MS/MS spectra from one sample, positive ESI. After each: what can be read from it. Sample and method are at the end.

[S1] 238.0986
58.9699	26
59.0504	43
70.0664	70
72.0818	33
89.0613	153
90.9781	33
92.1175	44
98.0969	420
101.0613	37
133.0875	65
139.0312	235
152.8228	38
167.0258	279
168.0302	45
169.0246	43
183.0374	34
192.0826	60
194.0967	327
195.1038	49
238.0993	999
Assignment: Best ion formula, uncertain: C13H17ClNO+. This spectrum alone may not be enough to confirm it. tR 1.2 min.
Structure candidates for C13H16ClNO [M+H]+, most likely first: 1-(4-chlorophenyl)-2-pyrrolidin-1-ylpropan-1-one, CC(C(=O)c1ccc(Cl)cc1)N1CCCC1: 35%; 1-(3-chlorophenyl)-2-pyrrolidin-1-ylpropan-1-one, CC(C(=O)c1cccc(Cl)c1)N1CCCC1: 4%; something else: 61%

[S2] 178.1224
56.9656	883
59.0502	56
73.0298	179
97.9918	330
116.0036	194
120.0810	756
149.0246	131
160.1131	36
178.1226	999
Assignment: Fragments: 160.1131 C11H14N+, 120.0810 C8H10N+, 59.0502 C3H7O+. Best ion formula, uncertain: C11H16NO+. tR 2.4 min.

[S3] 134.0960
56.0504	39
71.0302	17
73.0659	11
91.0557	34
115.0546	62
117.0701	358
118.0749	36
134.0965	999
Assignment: Neutral losses: NH3 to 117.0701, C6H6 to 56.0504. Peaks explained: 117.0701 C9H9+, 91.0557 C7H7+, 56.0504 C3H6N+. C9H12N+; most likely C9H11N as [M+H]+. No structure assigned. tR 2.7 min.
Structure candidates, most likely first: tranylcypromine, NC1CC1c1ccccc1 as [M+H]+: 6%; Cathine, CC(N)C(O)c1ccccc1 as [M+H-H2O]+: 6%; 1-phenylcyclopropan-1-amine, NC1(c2ccccc2)CC1 as [M+H]+: 5%; 3-phenylprop-1-en-1-amine, NC=CCc1ccccc1 as [M+H]+: 4%; something else: 79%

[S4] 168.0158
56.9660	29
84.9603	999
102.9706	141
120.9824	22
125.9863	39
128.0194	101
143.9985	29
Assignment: Likely inorganic or metal-containing ion. tR 2.7 min.

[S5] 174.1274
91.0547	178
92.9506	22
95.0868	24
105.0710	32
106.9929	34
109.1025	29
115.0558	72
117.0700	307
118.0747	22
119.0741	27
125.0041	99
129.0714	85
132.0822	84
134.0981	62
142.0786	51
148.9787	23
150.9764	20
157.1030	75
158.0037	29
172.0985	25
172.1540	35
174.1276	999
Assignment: Neutral losses: C3H6 to 132.0822. Assigned ions: 157.1030 C12H13+, 132.0822 C9H10N+, 129.0714 C10H9+, 117.0700 C9H9+, 115.0558 C9H7+, 91.0547 C7H7+. C12H16N+; most likely C12H15N as [M+H]+. No structure assigned. tR 2.7 min.

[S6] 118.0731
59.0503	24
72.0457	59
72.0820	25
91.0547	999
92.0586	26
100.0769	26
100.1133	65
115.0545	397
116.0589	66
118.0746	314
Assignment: Low-mass fragments fit 72.0457 C3H6NO+. tR 2.7 min.

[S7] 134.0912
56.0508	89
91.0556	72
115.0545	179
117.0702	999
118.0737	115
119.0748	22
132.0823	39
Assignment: No annotation. tR 2.7 min.

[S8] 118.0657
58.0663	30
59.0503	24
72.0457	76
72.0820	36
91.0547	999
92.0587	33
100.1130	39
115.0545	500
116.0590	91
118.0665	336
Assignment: Neutral losses: HCN to 91.0547. Best ion formula, uncertain: C8H8N+. A better scan would help confirm this. tR 2.7 min.

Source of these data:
Organism listed for the study: Law enforcement seizures, Powder
This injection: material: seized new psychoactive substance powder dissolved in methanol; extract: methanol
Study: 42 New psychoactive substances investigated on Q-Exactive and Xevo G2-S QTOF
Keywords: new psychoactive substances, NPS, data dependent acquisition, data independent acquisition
